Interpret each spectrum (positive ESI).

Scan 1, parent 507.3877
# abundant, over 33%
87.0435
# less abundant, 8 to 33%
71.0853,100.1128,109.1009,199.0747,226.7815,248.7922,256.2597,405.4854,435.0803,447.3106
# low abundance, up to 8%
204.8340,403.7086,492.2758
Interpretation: [M+H]+ of C27H54O8; a weak lead is CCCCCCCCCCCCCOCCOCCOCCOCCOCCOCCOC(C)=O or something close to it. This scan alone may not settle the call. Estimated probability 0.56. Observed at 640 s.
Chance of each structure for C27H54O8 [M+H]+: 0.56 CCCCCCCCCCCCCOCCOCCOCCOCCOCCOCCOC(C)=O; 0.44 none of these

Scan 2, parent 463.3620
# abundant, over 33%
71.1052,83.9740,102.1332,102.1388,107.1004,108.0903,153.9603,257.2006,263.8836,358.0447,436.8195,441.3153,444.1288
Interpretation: Best ion formula, uncertain: C25H51O7+. This scan alone may not settle the call. Observed at 641 s.

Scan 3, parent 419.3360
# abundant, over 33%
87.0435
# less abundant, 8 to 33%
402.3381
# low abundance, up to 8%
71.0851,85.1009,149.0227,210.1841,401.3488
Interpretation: Best ion formula, uncertain: C23H47O6+. Another ion of the same compound would help confirm this. Estimated probability 0.74. Observed at 643 s.

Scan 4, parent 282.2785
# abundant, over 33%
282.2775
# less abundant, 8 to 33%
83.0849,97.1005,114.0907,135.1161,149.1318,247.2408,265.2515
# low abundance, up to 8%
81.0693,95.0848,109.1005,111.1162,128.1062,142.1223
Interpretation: Neutral losses: NH3 to 265.2515, H2O + NH3 to 247.2408. Main product ions: 265.2515 C18H33O+, 247.2408 C18H31+. A weak lead: FA 18:1 amide, C18H35NO, [M+H]+. Estimated probability 0.52. Observed at 645 s.

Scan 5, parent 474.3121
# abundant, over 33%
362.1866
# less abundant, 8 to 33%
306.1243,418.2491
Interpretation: Neutral losses: C4H8 to 418.2491. Fragments: 418.2491 C24H37NO3P+, 362.1866 C20H29NO3P+, 306.1243 C16H21NO3P+. Best ion formula, uncertain: C28H45NO3P+. Estimated probability 0.72. Observed at 653 s.
Chance of each structure for C28H44NO3P [M+H]+: 0.18 CC(C)(C)c1ccc(OP(N)(=O)Oc2ccc(C(C)(C)C)cc2C(C)(C)C)c(C(C)(C)C)c1 (in silico); 0.82 none of these

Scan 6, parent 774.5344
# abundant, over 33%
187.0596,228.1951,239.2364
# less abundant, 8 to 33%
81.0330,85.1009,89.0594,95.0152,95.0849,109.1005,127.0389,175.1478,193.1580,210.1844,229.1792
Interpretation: Small ions: 127.0389 C6H7O3+, 109.1005 C8H13+, 95.0849 C7H11+, 89.0594 C4H9O2+, 81.0330 C5H5O+. Possible markers: 89.0594 (polyethylene glycol unit). No confident formula. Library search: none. Observed at 656 s.

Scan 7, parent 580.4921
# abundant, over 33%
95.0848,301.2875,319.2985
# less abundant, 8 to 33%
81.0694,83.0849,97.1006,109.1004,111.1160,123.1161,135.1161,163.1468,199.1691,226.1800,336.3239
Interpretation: Fragment formulas: 319.2985 C22H39O+, 301.2875 C22H37+, 95.0848 C7H11+. Best ion formula, uncertain: C35H66NO5+. Estimated probability 0.82. Observed at 657 s.

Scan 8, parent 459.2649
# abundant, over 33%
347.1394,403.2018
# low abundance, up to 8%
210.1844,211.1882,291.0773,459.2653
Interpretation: Neutral losses: C4H8 to 403.2018. Assigned ions: 403.2018 C23H32O4P+, 347.1394 C19H24O4P+, 291.0773 C15H16O4P+. Best ion formula, uncertain: C27H40O4P+. Estimated probability 0.54. Observed at 657 s.

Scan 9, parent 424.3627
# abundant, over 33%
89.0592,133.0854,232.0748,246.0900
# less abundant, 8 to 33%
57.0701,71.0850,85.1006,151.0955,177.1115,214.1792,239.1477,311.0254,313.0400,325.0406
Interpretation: Fragment formulas: 239.1477 C10H23O6+, 214.1792 C12H24NO2+, 85.1006 C6H13+, 71.0850 C5H11+. Best ion formula, uncertain: C22H50NO6+. Class: Organooxygen compounds. Estimated probability 0.65. Observed at 660 s.

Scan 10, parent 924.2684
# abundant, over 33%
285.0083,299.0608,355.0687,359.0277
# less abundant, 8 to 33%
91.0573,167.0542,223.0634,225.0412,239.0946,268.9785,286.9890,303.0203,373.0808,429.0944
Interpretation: Reads as siloxane background ion. Estimated probability 0.95. Observed at 661 s.

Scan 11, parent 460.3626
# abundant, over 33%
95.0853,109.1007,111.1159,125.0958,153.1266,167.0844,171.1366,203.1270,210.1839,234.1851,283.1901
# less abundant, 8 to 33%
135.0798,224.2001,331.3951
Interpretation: Candidate ion formulas, none certain: C25H50NO6+ (67% of fragment height). Assuming C25H50NO6+: fragment formulas: 203.1270 C10H19O4+, 171.1366 C10H19O2+, 153.1266 C10H17O+, 125.0958 C8H13O+. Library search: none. Observed at 662 s.

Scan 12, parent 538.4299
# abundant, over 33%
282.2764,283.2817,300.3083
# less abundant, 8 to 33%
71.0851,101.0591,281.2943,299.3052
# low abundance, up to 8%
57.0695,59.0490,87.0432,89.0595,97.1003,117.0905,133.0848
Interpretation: Main product ions: 101.0591 C5H9O2+, 71.0851 C5H11+. Best ion formula, uncertain: C28H60NO8+. Observed at 666 s.

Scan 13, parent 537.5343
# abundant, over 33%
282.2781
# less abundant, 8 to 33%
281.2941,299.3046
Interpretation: Assigned ions: 299.3046 C18H39N2O+, 282.2781 C18H36NO+, 281.2941 C18H37N2+. [M+H]+ of C34H68N2O2; probably N-[2-(hexadecanoylamino)ethyl]hexadecanamide, CCCCCCCCCCCCCCCC(=O)NCCNC(=O)CCCCCCCCCCCCCCC or a near isomer. Class: Fatty Acyls. Estimated probability 0.73. Observed at 669 s.
Chance of each structure for C34H68N2O2 [M+H]+: 0.73 N-[2-(hexadecanoylamino)ethyl]hexadecanamide, CCCCCCCCCCCCCCCC(=O)NCCNC(=O)CCCCCCCCCCCCCCC; 0.04 2-hexyl-N-[2-(2-hexyldecanoylamino)ethyl]decanamide, CCCCCCCCC(CCCCCC)C(=O)NCCNC(=O)C(CCCCCC)CCCCCCCC; 0.23 none of these

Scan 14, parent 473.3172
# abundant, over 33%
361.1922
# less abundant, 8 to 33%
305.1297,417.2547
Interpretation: Neutral losses: C4H8 to 417.2547. Best ion formula, uncertain: C29H46O3P+. Class: Benzene and substituted derivatives. Estimated probability 0.72. Observed at 686 s.
Chance of each structure for C29H45O3P [M+H]+: 0.30 CC(C)(C)c1ccc(OP(C)(=O)Oc2ccc(C(C)(C)C)cc2C(C)(C)C)c(C(C)(C)C)c1; 0.11 bis(2,4-ditert-butylphenyl) methyl phosphite, COP(Oc1ccc(C(C)(C)C)cc1C(C)(C)C)Oc1ccc(C(C)(C)C)cc1C(C)(C)C; 0.04 Cc1cc(C(C)(C)C)c(OP(O)Oc2ccc(C(C)(C)C)cc2C(C)(C)C)c(C(C)(C)C)c1; 0.03 Cc1cc(C(C)(C)C)cc(C(C)(C)C)c1OP(O)Oc1ccc(C(C)(C)C)cc1C(C)(C)C; 0.52 none of these

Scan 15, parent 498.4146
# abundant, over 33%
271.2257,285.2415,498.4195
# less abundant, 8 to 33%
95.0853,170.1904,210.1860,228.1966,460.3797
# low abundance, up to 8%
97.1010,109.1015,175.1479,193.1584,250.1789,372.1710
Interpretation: Candidate ion formulas, none certain: C29H56NO5+ (48% of fragment height). Assuming C29H56NO5+: fragment formulas: 285.2415 C17H33O3+, 271.2257 C16H31O3+. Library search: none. Observed at 689 s.

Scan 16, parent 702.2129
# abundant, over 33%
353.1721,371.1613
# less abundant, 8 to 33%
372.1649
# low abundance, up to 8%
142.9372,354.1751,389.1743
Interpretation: Reads as siloxane background ion. This scan alone may not settle the call. Estimated probability 0.93. Observed at 690 s.

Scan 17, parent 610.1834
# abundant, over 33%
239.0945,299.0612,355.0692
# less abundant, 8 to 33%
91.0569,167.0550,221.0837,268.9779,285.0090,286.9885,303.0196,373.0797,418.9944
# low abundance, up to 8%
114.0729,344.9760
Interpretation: Reads as siloxane background ion. Estimated probability 0.95. Observed at 697 s.

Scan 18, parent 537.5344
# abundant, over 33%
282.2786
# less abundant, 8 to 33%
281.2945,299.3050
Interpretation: Main product ions: 299.3050 C18H39N2O+, 282.2786 C18H36NO+, 281.2945 C18H37N2+. [M+H]+ of C34H68N2O2; probably N-[2-(hexadecanoylamino)ethyl]hexadecanamide, CCCCCCCCCCCCCCCC(=O)NCCNC(=O)CCCCCCCCCCCCCCC or a near isomer. Class: Fatty Acyls. Estimated probability 0.73. Observed at 705 s.
Chance of each structure for C34H68N2O2 [M+H]+: 0.73 N-[2-(hexadecanoylamino)ethyl]hexadecanamide, CCCCCCCCCCCCCCCC(=O)NCCNC(=O)CCCCCCCCCCCCCCC; 0.04 2-hexyl-N-[2-(2-hexyldecanoylamino)ethyl]decanamide, CCCCCCCCC(CCCCCC)C(=O)NCCNC(=O)C(CCCCCC)CCCCCCCC; 0.23 none of these

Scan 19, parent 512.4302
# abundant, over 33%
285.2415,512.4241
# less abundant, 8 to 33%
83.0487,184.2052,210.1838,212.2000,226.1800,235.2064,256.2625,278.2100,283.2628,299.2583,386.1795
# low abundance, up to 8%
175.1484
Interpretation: Main product ions: 285.2415 C17H33O3+, 184.2052 C12H26N+. Best ion formula, uncertain: C30H58NO5+. Estimated probability 0.82. Observed at 710 s.

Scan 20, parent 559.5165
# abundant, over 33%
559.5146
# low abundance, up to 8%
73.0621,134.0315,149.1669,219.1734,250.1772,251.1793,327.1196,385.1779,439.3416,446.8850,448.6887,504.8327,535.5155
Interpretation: Composition C34H68N2NaO2+; not identified further. Another ion of the same compound would help confirm this. Observed at 710 s.

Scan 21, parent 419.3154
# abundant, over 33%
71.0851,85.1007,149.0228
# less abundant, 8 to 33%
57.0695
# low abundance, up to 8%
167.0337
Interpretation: Candidate ion formulas, none certain: C26H43O4+ (67% of fragment height). If right, neutral C26H42O4, [M+H]+. Assuming C26H43O4+: assigned ions: 167.0337 C8H7O4+, 149.0228 C8H5O3+, 85.1007 C6H13+, 71.0851 C5H11+, 57.0695 C4H9+. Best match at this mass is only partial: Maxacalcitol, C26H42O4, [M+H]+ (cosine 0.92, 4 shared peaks). Observed at 711 s.

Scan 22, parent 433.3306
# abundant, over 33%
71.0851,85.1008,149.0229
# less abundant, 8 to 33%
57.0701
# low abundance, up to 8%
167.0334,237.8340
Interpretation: Fragment formulas: 167.0334 C8H7O4+, 149.0229 C8H5O3+, 85.1008 C6H13+, 71.0851 C5H11+, 57.0701 C4H9+. Likely formula C27H44O4 ([M+H]+, ion C27H45O4+). Estimated probability 0.89. Observed at 717 s.
Chance of each structure for C27H44O4 [M+H]+: 0.14 CC(C)CCCCCCCOC(=O)c1ccccc1C(=O)OCCCCCCC(C)C; 0.09 2-O-decyl 1-O-nonyl benzene-1,2-dicarboxylate, CCCCCCCCCCOC(=O)c1ccccc1C(=O)OCCCCCCCCC; 0.77 none of these

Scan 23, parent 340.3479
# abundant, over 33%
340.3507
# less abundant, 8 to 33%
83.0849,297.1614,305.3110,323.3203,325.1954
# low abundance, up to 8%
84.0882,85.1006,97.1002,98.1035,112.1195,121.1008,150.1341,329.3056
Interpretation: Neutral losses: NH3 to 323.3203, H2O + NH3 to 305.3110. Composition C22H44NO+; not identified further. The selected precursor is its M+2 isotope peak. Observed at 724 s.

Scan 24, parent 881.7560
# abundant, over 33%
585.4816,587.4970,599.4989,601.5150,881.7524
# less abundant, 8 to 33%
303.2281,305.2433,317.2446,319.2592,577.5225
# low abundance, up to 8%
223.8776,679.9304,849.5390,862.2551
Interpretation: Peaks explained: 587.4970 C36H68NaO4+, 585.4816 C36H66NaO4+. Best ion formula, uncertain: C55H102NaO6+. Observed at 724 s.

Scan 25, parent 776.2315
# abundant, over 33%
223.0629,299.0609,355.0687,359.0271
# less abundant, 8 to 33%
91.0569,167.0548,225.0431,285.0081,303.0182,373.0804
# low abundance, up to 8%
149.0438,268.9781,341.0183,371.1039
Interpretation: Reads as siloxane background ion. Estimated probability 0.95. Observed at 727 s.

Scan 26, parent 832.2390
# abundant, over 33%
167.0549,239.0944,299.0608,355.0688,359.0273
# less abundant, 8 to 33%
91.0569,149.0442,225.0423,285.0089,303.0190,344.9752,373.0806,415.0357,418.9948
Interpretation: Reads as siloxane background ion. Estimated probability 0.95. Observed at 735 s.

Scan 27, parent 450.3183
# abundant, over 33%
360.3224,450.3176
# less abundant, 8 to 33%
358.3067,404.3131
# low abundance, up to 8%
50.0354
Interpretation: Candidate ion formulas, none certain: C24H45NNaO5+ (83% of fragment height). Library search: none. Observed at 740 s.

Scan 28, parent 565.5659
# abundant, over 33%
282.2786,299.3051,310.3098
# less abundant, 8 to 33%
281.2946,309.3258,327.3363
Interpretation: Fragments: 310.3098 C20H40NO+, 282.2786 C18H36NO+. [M+H]+ of C36H72N2O2; probably N-[2-(hexadecanoylamino)ethyl]octadecanamide, CCCCCCCCCCCCCCCCCC(=O)NCCNC(=O)CCCCCCCCCCCCCCC or a near isomer. Class: Fatty Acyls. Estimated probability 0.73. Observed at 747 s.
Chance of each structure for C36H72N2O2 [M+H]+: 0.73 N-[2-(hexadecanoylamino)ethyl]octadecanamide, CCCCCCCCCCCCCCCCCC(=O)NCCNC(=O)CCCCCCCCCCCCCCC; 0.27 none of these

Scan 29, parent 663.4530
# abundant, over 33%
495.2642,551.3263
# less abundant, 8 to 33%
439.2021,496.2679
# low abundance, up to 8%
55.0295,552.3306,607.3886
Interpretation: Fragments: 551.3263 C34H48O4P+, 495.2642 C30H40O4P+, 439.2021 C26H32O4P+. Likely Tris(2,4-di-tert-butylphenyl)phosphate, CC(C)(C)c1ccc(OP(=O)(Oc2ccc(C(C)(C)C)cc2C(C)(C)C)Oc2ccc(C(C)(C)C)cc2C(C)(C)C)c(C(C)(C)C)c1 (C42H63O4P, [M+H]+). Class: Organic phosphoric acids and derivatives. Estimated probability 0.83. Observed at 752 s.
Chance of each structure for C42H63O4P [M+H]+: 0.83 Tris(2,4-di-tert-butylphenyl)phosphate, CC(C)(C)c1ccc(OP(=O)(Oc2ccc(C(C)(C)C)cc2C(C)(C)C)Oc2ccc(C(C)(C)C)cc2C(C)(C)C)c(C(C)(C)C)c1; 0.17 none of these

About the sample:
Source given for the study: environmental samples
Instrument: Q Exactive
Study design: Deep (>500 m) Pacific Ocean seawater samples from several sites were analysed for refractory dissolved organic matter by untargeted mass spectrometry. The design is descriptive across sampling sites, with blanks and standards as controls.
Run details: material: deep seawater dissolved organic matter; setting: GOSHIP cruise, Pacific, deep water (>500 m)
Title: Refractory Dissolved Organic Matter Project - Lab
Keywords: dissolved organic matter
Accession: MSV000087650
